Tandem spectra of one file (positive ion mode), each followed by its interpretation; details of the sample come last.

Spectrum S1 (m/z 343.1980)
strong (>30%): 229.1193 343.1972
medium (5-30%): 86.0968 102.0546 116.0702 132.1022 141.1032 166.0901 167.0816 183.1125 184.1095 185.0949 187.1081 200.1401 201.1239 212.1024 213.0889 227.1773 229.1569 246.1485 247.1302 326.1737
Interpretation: Best ion formula, uncertain: C15H27N4O5+. (p = 0.51). Retention time: 2.0 min.
Peak formulas, by exact mass: 343.1972 C15H27N4O5+ precursor; 326.1737 C15H24N3O5+; 247.1302 C10H19N2O5+; 229.1193 C10H17N2O4+; 227.1773 C12H23N2O2+; 212.1024 C9H14N3O3+; 201.1239 C9H17N2O3+; 200.1401 C9H18N3O2+; 187.1081 C8H15N2O3+; 185.0949 C13H13O+; 183.1125 C9H15N2O2+; 167.0816 C8H11N2O2+; 141.1032 C7H13N2O+; 132.1022 C6H14NO2+; 116.0702 C5H10NO2+; 102.0546 C4H8NO2+; 86.0968 C5H12N+

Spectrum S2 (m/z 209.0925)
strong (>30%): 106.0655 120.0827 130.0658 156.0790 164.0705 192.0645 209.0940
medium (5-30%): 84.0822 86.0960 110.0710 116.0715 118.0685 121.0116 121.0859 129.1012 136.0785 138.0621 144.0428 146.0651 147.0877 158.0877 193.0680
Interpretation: C10H13N2O3+; most likely C10H12N2O3 as [M+H]+. No structure assigned. (p = 0.85). Retention time: 2.0 min.
Peak formulas, by exact mass: 209.0940 C10H13N2O3+ precursor; 192.0645 C10H10NO3+; 164.0705 C9H10NO2+; 144.0428 C9H6NO+; 130.0658 C9H8N+; 116.0715 C5H10NO2+; 106.0655 C7H8N+; 84.0822 C5H10N+

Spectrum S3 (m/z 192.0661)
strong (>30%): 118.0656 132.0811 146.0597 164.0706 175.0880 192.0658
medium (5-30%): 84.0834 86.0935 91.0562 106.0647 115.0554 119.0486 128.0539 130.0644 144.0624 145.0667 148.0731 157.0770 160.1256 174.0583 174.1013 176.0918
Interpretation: Best ion formula, uncertain: C10H10NO3+. (p = 0.88). Retention time: 2.0 min.
Peak formulas, by exact mass: 192.0658 C10H10NO3+ precursor; 164.0706 C9H10NO2+; 146.0597 C9H8NO+; 130.0644 C9H8N+; 119.0486 C8H7O+; 118.0656 C8H8N+; 115.0554 C9H7+; 106.0647 C7H8N+

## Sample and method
Sample origin: Mus musculus
Instrument: maXis
Study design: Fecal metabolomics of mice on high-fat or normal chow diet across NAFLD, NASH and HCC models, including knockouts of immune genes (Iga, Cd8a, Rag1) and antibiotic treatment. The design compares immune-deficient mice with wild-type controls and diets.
Sample: strain: C57Bl/6; material: feces; time: 11 months; extract: ethanol-water (9:1); treatment: high-fat diet; antibiotics: ampicillin, vancomycin, neomycin, metronidazole; genotype: Cd8a knockout; method: reverse phase C18, ESI positive, maXis Impact HD; health: NASH, obesity, HCC,CD8KO, ABX
Project: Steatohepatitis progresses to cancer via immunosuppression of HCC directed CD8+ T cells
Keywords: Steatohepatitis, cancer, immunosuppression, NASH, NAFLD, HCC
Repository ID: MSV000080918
